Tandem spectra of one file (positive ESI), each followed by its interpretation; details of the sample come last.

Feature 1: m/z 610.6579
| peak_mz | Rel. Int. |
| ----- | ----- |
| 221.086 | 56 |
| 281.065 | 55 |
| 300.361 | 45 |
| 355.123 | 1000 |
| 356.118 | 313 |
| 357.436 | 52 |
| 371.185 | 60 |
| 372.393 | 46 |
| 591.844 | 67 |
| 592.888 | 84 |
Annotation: Likely siloxane background ion. A better scan would help confirm this. RT 68.2 min.

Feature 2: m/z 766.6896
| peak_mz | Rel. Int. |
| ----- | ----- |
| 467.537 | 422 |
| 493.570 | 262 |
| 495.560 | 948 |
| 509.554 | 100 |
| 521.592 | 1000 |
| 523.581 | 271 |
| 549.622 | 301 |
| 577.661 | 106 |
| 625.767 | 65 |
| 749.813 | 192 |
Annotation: Ion formula C47H92NO6+; adduct and structure open. Likely class: Glycerolipids. A better scan would help confirm this. RT 68.3 min.

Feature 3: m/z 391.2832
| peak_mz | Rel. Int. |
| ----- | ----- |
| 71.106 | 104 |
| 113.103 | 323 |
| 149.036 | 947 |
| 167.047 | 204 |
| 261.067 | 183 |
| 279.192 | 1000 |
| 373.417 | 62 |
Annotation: Best ion formula, uncertain: C24H39O4+. A better scan would help confirm this. Much of the strong signal is not assigned to this ion. RT 68.4 min.

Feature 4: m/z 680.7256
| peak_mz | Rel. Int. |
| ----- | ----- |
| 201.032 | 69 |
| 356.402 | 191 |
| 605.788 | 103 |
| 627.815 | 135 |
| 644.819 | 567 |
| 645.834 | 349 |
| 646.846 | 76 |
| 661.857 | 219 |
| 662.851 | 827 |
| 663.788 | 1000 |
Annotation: Likely inorganic or metal-containing ion. A better scan would help confirm this. RT 68.4 min.

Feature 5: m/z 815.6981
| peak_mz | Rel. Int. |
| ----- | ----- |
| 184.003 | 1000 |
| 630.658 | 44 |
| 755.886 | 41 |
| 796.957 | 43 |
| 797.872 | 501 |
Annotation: Best ion formula, uncertain: C47H96N2O6P+. RT 68.5 min.

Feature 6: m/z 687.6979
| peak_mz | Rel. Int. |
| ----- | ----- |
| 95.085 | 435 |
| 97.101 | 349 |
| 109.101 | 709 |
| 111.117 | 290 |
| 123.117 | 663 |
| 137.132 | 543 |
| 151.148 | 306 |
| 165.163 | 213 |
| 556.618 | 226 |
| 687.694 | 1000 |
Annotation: Fragments with one fitting formula: 165.163 C12H21+, 151.148 C11H19+, 137.132 C10H17+, 123.117 C9H15+, 111.117 C8H15+, 109.101 C8H13+, 97.101 C7H13+, 95.085 C7H11+. Candidate ion formulas, none certain: C47H91O2+ 0.48. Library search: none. RT 68.5 min.

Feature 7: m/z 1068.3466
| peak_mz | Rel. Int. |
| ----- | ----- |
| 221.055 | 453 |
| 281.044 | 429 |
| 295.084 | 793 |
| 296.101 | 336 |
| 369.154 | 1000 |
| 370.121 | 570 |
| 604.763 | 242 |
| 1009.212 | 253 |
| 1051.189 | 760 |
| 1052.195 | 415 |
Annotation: Likely siloxane background ion. A better scan would help confirm this. RT 68.6 min.

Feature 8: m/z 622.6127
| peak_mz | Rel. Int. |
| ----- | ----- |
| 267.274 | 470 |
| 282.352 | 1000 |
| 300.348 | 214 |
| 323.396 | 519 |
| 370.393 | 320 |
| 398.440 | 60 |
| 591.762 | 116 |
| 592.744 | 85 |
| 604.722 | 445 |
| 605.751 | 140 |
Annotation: Best ion formula, uncertain: C40H80NO3+. A better scan would help confirm this. RT 68.7 min.

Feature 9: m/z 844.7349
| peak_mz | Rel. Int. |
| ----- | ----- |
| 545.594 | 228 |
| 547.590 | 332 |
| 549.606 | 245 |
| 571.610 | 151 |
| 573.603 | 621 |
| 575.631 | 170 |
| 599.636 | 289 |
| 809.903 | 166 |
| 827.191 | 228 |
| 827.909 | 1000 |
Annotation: Ion formula C53H98NO6+; adduct and structure open. A better scan would help confirm this. RT 68.8 min.

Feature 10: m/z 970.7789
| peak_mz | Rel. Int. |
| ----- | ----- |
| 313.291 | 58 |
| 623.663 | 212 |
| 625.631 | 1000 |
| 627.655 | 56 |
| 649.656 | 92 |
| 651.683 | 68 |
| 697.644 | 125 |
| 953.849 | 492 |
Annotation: Best ion formula, uncertain: C63H104NO6+. RT 68.9 min.

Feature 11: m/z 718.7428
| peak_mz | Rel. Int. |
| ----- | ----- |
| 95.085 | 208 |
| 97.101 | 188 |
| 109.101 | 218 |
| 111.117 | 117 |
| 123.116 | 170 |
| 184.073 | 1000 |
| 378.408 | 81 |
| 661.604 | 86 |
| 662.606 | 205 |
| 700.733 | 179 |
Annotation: Neutral losses: H2O to 700.733. Fragments with one fitting formula: 123.116 C9H15+, 111.117 C8H15+, 109.101 C8H13+, 97.101 C7H13+, 95.085 C7H11+. Formula: undetermined. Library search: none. RT 69.0 min.

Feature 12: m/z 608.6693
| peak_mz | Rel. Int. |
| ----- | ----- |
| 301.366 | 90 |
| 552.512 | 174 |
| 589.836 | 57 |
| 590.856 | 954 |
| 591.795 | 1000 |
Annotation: Best ion formula, uncertain: C41H86NO+. RT 69.0 min.

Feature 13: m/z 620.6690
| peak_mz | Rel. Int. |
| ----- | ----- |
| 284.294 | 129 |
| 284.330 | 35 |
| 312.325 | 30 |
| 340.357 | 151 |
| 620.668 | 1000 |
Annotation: Best ion formula, uncertain: C42H86NO+. RT 69.0 min.
Structure candidates for C42H85NO [M+H]+, most likely first: N-icosyldocosanamide, CCCCCCCCCCCCCCCCCCCCCC(=O)NCCCCCCCCCCCCCCCCCCCC: 0.30 | N-docosylicosanamide, CCCCCCCCCCCCCCCCCCCCCCNC(=O)CCCCCCCCCCCCCCCCCCC: 0.12 | N-tetracosyloctadecanamide, CCCCCCCCCCCCCCCCCCCCCCCCNC(=O)CCCCCCCCCCCCCCCCC: 0.06 | something else: 0.52

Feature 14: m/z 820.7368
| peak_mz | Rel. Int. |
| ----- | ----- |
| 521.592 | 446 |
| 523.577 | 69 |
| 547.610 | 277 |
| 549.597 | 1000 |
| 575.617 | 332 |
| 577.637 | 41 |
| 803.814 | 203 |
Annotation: Ion formula C51H98NO6+; adduct and structure open. A better scan would help confirm this. RT 69.3 min.

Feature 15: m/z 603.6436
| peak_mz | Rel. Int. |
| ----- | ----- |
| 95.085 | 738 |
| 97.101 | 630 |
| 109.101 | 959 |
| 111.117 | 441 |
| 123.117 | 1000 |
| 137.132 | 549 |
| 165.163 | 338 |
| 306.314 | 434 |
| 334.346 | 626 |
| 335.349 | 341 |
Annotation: Best ion formula, uncertain: C42H83O+. RT 69.5 min.

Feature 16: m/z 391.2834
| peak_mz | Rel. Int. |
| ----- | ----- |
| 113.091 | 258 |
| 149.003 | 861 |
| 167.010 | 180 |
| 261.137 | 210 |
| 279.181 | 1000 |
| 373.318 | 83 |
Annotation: Best ion formula, uncertain: C24H39O4+. A better scan would help confirm this. Much of the strong signal is not assigned to this ion. RT 69.8 min.

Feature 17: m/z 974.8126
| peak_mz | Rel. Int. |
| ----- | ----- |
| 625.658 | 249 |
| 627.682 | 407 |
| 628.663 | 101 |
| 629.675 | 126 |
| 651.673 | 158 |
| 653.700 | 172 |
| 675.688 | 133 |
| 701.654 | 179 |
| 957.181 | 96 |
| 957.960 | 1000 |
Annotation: Best ion formula, uncertain: C63H108NO6+. A better scan would help confirm this. RT 69.8 min.

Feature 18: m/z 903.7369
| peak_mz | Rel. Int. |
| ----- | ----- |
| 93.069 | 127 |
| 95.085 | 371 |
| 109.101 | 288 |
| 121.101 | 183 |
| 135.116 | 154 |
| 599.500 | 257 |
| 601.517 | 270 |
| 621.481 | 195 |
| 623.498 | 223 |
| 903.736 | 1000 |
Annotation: Likely formula C57H100O6 ([M+Na]+, ion C57H100NaO6+). Likely class: Glycerolipids. RT 69.9 min.

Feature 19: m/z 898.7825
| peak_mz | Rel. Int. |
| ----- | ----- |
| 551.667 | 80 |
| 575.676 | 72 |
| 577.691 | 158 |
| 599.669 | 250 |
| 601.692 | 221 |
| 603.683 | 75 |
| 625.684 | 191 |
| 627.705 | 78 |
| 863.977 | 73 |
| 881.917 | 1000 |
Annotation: Best ion formula, uncertain: C57H104NO6+. Much of the strong signal is not assigned to this ion. RT 69.9 min.

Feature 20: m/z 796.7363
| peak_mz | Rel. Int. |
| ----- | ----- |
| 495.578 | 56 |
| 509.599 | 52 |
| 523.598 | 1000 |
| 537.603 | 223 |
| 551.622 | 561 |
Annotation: Ion formula C49H98NO6+; adduct and structure open. A better scan would help confirm this. RT 70.0 min.

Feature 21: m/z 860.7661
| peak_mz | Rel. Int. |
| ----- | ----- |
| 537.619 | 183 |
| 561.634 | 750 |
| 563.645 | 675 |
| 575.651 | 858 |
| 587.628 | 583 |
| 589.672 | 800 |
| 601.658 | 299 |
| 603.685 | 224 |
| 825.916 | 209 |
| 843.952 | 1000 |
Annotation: Best ion formula, uncertain: C54H102NO6+. A better scan would help confirm this. RT 70.0 min.

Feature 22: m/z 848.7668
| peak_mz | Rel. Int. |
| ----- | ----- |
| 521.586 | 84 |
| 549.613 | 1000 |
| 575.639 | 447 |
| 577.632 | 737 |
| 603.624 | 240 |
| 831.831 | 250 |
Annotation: Ion formula C53H102NO6+; adduct and structure open. A better scan would help confirm this. RT 70.0 min.

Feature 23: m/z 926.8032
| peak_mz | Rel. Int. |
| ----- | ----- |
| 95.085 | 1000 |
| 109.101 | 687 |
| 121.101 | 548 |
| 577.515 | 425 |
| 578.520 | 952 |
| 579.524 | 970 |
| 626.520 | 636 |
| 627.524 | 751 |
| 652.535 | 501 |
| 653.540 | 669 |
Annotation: Ion formula C59H106NO6+; adduct and structure open. Likely class: Glycerolipids. The selected precursor is its M+2 isotope peak. RT 70.0 min.

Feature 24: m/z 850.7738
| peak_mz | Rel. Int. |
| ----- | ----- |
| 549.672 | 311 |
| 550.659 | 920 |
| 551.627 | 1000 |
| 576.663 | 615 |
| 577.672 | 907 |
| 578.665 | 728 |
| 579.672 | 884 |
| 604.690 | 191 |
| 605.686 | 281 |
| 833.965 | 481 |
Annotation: Best ion formula, uncertain: C53H102NO6+. The selected precursor is its M+2 isotope peak. RT 70.1 min.

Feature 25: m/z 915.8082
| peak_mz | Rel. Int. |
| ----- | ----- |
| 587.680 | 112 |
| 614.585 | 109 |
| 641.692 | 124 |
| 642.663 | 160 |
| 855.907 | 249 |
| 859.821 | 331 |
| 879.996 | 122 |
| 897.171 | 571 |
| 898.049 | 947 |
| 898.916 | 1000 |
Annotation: Best ion formula, uncertain: C57H107N2O6+. Another ion of the same compound would help confirm this. RT 70.3 min.

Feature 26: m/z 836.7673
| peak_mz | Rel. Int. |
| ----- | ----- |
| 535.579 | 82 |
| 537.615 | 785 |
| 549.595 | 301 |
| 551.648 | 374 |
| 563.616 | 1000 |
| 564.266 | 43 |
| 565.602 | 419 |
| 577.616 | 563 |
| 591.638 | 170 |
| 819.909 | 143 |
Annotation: Ion formula C52H102NO6+; adduct and structure open. A better scan would help confirm this. RT 70.4 min.

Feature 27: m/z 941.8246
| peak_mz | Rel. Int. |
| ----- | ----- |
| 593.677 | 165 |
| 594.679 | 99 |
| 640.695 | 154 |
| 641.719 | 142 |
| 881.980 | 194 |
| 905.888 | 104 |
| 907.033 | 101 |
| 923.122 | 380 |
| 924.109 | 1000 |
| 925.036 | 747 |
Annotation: Best ion formula, uncertain: C59H109N2O6+. Another ion of the same compound would help confirm this. RT 70.4 min.

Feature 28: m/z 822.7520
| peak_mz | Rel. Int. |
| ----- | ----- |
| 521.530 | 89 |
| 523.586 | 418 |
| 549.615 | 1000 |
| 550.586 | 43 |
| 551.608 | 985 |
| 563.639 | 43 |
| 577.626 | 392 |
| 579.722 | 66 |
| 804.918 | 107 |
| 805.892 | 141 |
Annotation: Ion formula C51H100NO6+; adduct and structure open. A better scan would help confirm this. RT 70.5 min.

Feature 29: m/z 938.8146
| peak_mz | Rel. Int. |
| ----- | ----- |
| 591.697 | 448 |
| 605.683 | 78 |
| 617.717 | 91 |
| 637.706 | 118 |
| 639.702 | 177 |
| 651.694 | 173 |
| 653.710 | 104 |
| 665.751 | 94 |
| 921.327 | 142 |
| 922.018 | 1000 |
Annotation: Best ion formula, uncertain: C60H108NO6+. RT 70.6 min.

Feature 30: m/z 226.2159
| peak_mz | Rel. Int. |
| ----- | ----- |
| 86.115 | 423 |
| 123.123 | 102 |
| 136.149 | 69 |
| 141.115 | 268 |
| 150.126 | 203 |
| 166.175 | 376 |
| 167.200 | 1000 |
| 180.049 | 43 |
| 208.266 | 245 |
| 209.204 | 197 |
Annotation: Best ion formula, uncertain: C14H28NO+. A better scan would help confirm this. Much of the strong signal is not assigned to this ion. RT 70.6 min.

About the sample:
Species: Homo sapiens
MS platform: LTQ Orbitrap Velos
Preparation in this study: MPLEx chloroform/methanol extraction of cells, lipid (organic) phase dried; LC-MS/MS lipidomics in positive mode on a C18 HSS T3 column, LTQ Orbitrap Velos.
Time: 12 h
Material: primary lung fibroblasts
Treatment: icMERS-CoV infection
Method: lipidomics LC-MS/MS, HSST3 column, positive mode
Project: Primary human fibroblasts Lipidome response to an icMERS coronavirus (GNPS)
